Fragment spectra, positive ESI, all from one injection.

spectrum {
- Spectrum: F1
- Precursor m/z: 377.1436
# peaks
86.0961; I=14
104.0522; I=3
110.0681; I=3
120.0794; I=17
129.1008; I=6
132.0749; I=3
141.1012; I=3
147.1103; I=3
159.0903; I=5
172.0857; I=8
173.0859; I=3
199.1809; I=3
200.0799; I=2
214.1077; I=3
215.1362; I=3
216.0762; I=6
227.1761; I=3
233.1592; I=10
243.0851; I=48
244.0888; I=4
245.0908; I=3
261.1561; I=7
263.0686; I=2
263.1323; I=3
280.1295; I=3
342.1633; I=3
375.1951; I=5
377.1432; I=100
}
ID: [M+H]+ of C17H20N4O6, probably Riboflavin, Cc1cc2nc3c(=O)[nH]c(=O)nc-3n(CC(O)C(O)C(O)CO)c2cc1C. Class: Pteridines and derivatives. (p = 0.76). Observed at 2.4 min.
Fragment ions: 377.1432 = C17H21N4O6+ (precursor) | 261.1561 = C15H21N2O2+ | 200.0799 = C11H10N3O+ | 172.0857 = C10H10N3+ | 159.0903 = C10H11N2+ | 147.1103 = C6H15N2O2+ | 141.1012 = C7H13N2O+ | 132.0749 = C4H10N3O2+ | 129.1008 = C6H13N2O+ | 120.0794 = C8H10N+ | 86.0961 = C5H12N+
Chance of each structure for C17H20N4O6 [M+H]+: 76% Riboflavin, Cc1cc2nc3c(=O)[nH]c(=O)nc-3n(CC(O)C(O)C(O)CO)c2cc1C | 7% Cc1cc2nc(-c3nnco3)c(=O)n(CC(O)C(O)C(O)CO)c2cc1C | 6% Cc1cc2nc3[nH]c(=O)n(CC(O)C(O)C(O)CO)c(=O)c3nc2cc1C | 5% Cc1cccc2c1nc1c(=O)n(C)c(=O)nc-1n2CC(O)C(O)C(O)CO | 6% not listed

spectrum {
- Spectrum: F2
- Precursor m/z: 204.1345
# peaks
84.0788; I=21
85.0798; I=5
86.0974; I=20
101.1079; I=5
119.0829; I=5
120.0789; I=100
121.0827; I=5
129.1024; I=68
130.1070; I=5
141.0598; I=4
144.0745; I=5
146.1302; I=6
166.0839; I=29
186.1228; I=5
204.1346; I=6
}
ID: Best ion formula, uncertain: C8H18N3O3+. This spectrum alone may not be enough to confirm it. Observed at 2.4 min.

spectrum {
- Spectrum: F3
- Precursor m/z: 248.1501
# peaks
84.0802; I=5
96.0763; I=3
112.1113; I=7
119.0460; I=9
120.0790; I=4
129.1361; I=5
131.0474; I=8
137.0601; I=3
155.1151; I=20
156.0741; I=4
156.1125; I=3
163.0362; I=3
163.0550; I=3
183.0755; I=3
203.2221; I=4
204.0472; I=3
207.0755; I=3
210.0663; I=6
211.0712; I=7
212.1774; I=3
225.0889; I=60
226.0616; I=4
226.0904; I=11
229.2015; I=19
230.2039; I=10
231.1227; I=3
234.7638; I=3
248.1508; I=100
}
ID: Fragments with one fitting formula: 129.1361 C7H17N2+, 112.1113 C7H14N+, 84.0802 C5H10N+. No formula scored well. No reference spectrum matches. Observed at 2.4 min.

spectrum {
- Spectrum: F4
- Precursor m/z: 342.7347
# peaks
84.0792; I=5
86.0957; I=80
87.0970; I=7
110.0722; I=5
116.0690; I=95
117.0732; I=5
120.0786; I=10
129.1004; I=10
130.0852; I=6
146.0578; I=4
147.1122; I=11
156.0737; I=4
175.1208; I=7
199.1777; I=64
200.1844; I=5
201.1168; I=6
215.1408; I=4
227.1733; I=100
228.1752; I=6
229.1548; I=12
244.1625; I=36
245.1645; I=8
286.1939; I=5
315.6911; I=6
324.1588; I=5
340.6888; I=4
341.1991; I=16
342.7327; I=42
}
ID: Fragments with one fitting formula: 116.0690 C5H10NO2+, 86.0957 C5H12N+, 84.0792 C5H10N+. Often a marker: 86.0957 (leucine or isoleucine immonium); isomers are possible. No formula scored well. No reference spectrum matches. Observed at 2.4 min.

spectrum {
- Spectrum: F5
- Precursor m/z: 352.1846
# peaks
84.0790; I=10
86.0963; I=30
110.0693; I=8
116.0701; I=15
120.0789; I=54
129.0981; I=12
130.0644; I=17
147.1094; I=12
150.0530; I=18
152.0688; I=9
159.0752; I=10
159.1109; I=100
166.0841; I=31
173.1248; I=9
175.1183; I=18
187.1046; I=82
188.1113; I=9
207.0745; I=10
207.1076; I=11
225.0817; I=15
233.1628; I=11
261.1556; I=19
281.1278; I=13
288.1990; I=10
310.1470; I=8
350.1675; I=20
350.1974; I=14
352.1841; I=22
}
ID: Best ion formula, uncertain: C17H26N3O5+. (p = 0.58). Observed at 2.5 min.
Fragment ions: 352.1841 = C17H26N3O5+ (precursor) | 281.1278 = C17H17N2O2+ | 261.1556 = C15H21N2O2+ | 233.1628 = C14H21N2O+ | 207.0745 = C10H11N2O3+ | 187.1046 = C8H15N2O3+ | 166.0841 = C9H12NO2+ | 159.1109 = C7H15N2O2+ | 159.0752 = C6H11N2O3+ | 152.0688 = C8H10NO2+ | 150.0530 = C8H8NO2+ | 130.0644 = C9H8N+ | 120.0789 = C8H10N+ | 116.0701 = C5H10NO2+ | 110.0693 = C5H8N3+ | 86.0963 = C5H12N+ | 84.0790 = C5H10N+
Chance of each structure for C17H25N3O5 [M+H]+: 31% Ser-Val-Phe, CC(C)C(NC(=O)C(N)CO)C(=O)NC(Cc1ccccc1)C(=O)O | 4% CC(C)C(NC(=O)C(O)CN)C(=O)NC(Cc1ccccc1)C(=O)O | 65% not listed

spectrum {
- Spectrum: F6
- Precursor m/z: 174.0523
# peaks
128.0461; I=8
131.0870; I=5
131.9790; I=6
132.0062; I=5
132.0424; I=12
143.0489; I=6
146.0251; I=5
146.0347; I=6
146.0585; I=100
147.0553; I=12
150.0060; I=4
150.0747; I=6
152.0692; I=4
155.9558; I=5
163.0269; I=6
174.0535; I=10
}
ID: Best ion formula, uncertain: C10H8NO2+. This scan alone may not settle the call. (p = 0.82). Observed at 2.5 min.
Fragment ions: 174.0535 = C10H8NO2+ (precursor) | 146.0585 = C9H8NO+ | 132.0424 = C8H6NO+
Chance of each structure: 36% (2-oxo-2,3-dihydro-1H-indol-3-yl)acetic acid, O=C(O)CC1C(O)=Nc2ccccc21 as [M+H-H2O]+ | 3% 1,8b-dihydrofuro[2,3-b]indol-2-one, O=C1CC2C(=Nc3ccccc32)O1 as [M+H]+ | 61% not listed

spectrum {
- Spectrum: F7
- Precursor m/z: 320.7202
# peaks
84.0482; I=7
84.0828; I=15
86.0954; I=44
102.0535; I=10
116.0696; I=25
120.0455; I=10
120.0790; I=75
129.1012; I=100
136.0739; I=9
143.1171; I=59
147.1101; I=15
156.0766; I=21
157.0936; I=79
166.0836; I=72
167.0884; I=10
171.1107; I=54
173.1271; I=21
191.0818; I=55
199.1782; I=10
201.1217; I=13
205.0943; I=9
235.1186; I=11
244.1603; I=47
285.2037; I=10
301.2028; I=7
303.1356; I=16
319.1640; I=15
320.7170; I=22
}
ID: Fragments with one fitting formula: 116.0696 C5H10NO2+, 102.0535 C4H8NO2+, 86.0954 C5H12N+. Often a marker: 86.0954 (leucine or isoleucine immonium); isomers are possible. No formula scored well. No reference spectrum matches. Observed at 2.5 min.

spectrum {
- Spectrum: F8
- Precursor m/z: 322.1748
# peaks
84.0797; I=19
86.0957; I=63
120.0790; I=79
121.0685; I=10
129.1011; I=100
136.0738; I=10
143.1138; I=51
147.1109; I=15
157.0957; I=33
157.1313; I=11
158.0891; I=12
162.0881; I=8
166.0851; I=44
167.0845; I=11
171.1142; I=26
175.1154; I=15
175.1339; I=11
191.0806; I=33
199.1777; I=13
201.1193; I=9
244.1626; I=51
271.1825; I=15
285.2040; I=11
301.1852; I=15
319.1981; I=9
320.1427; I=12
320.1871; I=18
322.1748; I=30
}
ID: C16H24N3O4+; most likely C16H23N3O4 as [M+H]+. No structure assigned. (p = 0.82). Observed at 2.5 min.
Fragment ions: 322.1748 = C16H24N3O4+ (precursor) | 191.0806 = C10H11N2O2+ | 171.1142 = C13H15+ | 167.0845 = C13H11+ | 166.0851 = C9H12NO2+ | 157.1313 = C8H17N2O+ | 157.0957 = C7H13N2O2+ | 147.1109 = C6H15N2O2+ | 136.0738 = C8H10NO+ | 129.1011 = C6H13N2O+ | 120.0790 = C8H10N+ | 86.0957 = C5H12N+ | 84.0797 = C5H10N+

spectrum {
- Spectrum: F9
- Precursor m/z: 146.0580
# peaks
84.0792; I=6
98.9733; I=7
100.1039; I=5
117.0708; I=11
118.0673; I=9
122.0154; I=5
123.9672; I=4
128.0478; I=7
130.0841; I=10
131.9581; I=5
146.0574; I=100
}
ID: The ion is C9H8NO+. This scan alone may not settle the call. Observed at 2.5 min.

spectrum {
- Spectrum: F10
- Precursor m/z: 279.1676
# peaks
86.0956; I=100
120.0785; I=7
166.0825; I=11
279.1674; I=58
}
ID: Likely H-Ile-Phe, CCC(C)C(N)C(=O)NC(Cc1ccccc1)C(=O)O or a close isomer (C15H22N2O3, [M+H]+). Class: Carboxylic acids and derivatives. (p = 0.74). Observed at 2.5 min.
Fragment ions: 279.1674 = C15H23N2O3+ (precursor) | 120.0785 = C8H10N+ | 86.0956 = C5H12N+
Chance of each structure for C15H22N2O3 [M+H]+: 35% H-Ile-Phe, CCC(C)C(N)C(=O)NC(Cc1ccccc1)C(=O)O | 22% H-Leu-Phe-OH, CC(C)CC(N)C(=O)NC(Cc1ccccc1)C(=O)O | 43% not listed

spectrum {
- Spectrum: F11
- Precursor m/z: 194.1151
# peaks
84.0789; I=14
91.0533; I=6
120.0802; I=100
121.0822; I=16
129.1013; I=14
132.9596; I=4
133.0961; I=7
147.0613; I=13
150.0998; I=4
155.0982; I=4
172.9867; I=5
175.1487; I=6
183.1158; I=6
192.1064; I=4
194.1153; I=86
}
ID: [M+H]+ of C11H15NO2, probably Ethyl L-phenylalanate, CCOC(=O)C(N)Cc1ccccc1. Class: Carboxylic acids and derivatives. This scan alone may not settle the call. (p = 0.75). Observed at 2.5 min.
Fragment ions: 194.1153 = C11H16NO2+ (precursor) | 120.0802 = C8H10N+ phenylalanine immonium | 91.0533 = C7H7+ benzyl/tropylium | 84.0789 = C5H10N+
Chance of each structure for C11H15NO2 [M+H]+: 75% Ethyl L-phenylalanate, CCOC(=O)C(N)Cc1ccccc1 | 25% not listed

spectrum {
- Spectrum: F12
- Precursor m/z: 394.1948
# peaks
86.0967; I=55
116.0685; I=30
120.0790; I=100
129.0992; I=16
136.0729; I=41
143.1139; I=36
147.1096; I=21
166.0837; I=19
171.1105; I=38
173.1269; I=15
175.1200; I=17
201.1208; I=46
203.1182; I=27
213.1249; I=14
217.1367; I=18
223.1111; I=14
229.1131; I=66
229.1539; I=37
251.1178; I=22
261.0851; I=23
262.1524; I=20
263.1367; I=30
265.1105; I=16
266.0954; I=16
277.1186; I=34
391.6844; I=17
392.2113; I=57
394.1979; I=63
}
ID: C19H28N3O6+; most likely C19H27N3O6 as [M+H]+. No structure assigned. This scan alone may not settle the call. (p = 0.72). Observed at 2.5 min.
Fragment ions: 394.1979 = C19H28N3O6+ (precursor) | 263.1367 = C14H19N2O3+ | 262.1524 = C14H20N3O2+ | 261.0851 = C13H13N2O4+ | 251.1178 = C16H15N2O+ | 229.1539 = C11H21N2O3+ | 223.1111 = C16H15O+ | 213.1249 = C15H17O+ | 201.1208 = C9H17N2O3+ | 175.1200 = C11H15N2+ | 173.1269 = C8H17N2O2+ | 171.1105 = C8H15N2O2+ | 166.0837 = C9H12NO2+ | 136.0729 = C8H10NO+ | 120.0790 = C8H10N+ | 116.0685 = C5H10NO2+ | 86.0967 = C5H12N+
Chance of each structure for C19H27N3O6 [M+H]+: 11% Asp-Leu-Phe, CC(C)CC(NC(=O)C(N)CC(=O)O)C(=O)NC(Cc1ccccc1)C(=O)O | 4% Leu-Asp-Phe, CC(C)CC(N)C(=O)NC(CC(=O)O)C(=O)NC(Cc1ccccc1)C(=O)O | 4% Asp-Ile-Phe, CCC(C)C(NC(=O)C(N)CC(=O)O)C(=O)NC(Cc1ccccc1)C(=O)O | 3% Leu-Phe-Asp, CC(C)CC(N)C(=O)NC(Cc1ccccc1)C(=O)NC(CC(=O)O)C(=O)O | 78% not listed

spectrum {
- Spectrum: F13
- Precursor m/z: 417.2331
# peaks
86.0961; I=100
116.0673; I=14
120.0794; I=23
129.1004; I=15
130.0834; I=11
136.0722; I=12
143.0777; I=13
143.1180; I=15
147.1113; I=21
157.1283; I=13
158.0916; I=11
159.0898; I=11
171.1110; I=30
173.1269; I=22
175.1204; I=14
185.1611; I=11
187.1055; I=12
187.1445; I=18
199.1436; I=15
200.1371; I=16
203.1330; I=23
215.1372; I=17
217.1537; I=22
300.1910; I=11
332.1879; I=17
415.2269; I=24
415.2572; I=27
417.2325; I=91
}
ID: C18H33N4O7+; most likely C18H32N4O7 as [M+H]+. No structure assigned. This scan alone may not settle the call. (p = 0.71). Observed at 2.5 min.
Fragment ions: 417.2325 = C18H33N4O7+ (precursor) | 300.1910 = C14H26N3O4+ | 217.1537 = C10H21N2O3+ | 215.1372 = C10H19N2O3+ | 200.1371 = C9H18N3O2+ | 199.1436 = C10H19N2O2+ | 187.1055 = C8H15N2O3+ | 175.1204 = C11H15N2+ | 173.1269 = C8H17N2O2+ | 171.1110 = C8H15N2O2+ | 159.0898 = C10H11N2+ | 158.0916 = C6H12N3O2+ | 147.1113 = C6H15N2O2+ | 143.1180 = C7H15N2O+ | 129.1004 = C6H13N2O+ | 120.0794 = C8H10N+ | 86.0961 = C5H12N+

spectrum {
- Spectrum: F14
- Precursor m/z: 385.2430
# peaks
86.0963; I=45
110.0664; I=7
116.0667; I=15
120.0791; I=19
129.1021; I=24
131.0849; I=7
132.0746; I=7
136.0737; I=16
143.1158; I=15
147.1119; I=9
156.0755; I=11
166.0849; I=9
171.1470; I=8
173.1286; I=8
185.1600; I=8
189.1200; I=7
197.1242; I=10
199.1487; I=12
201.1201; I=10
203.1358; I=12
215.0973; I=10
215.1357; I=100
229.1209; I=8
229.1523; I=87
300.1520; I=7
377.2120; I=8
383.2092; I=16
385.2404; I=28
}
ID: C18H33N4O5+; most likely C18H32N4O5 as [M+H]+. No structure assigned. (p = 0.86). Observed at 2.5 min.
Fragment ions: 385.2404 = C18H33N4O5+ (precursor) | 300.1520 = C13H22N3O5+ | 229.1523 = C11H21N2O3+ | 229.1209 = C15H17O2+ | 215.1357 = C10H19N2O3+ | 203.1358 = C9H19N2O3+ | 201.1201 = C9H17N2O3+ | 197.1242 = C5H17N4O4+ | 189.1200 = C8H17N2O3+ | 171.1470 = C9H19N2O+ | 166.0849 = C9H12NO2+ | 156.0755 = C6H10N3O2+ | 147.1119 = C6H15N2O2+ | 143.1158 = C7H15N2O+ | 136.0737 = C8H10NO+ | 132.0746 = C4H10N3O2+ | 131.0849 = C10H11+ | 129.1021 = C6H13N2O+ | 120.0791 = C8H10N+ | 86.0963 = C5H12N+

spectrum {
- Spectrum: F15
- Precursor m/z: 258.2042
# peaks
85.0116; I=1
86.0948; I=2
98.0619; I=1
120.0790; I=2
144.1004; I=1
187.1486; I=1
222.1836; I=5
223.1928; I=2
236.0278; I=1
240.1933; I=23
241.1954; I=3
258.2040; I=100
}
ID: Best ion formula, uncertain: C14H28NO3+. (p = 0.61). Observed at 2.6 min.
Fragment ions: 258.2040 = C14H28NO3+ (precursor) | 240.1933 = C14H26NO2+ | 222.1836 = C14H24NO+ | 144.1004 = C7H14NO2+ | 120.0790 = C8H10N+ | 86.0948 = C5H12N+

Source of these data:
Organism: Mus musculus
Instrument: maXis
Preparation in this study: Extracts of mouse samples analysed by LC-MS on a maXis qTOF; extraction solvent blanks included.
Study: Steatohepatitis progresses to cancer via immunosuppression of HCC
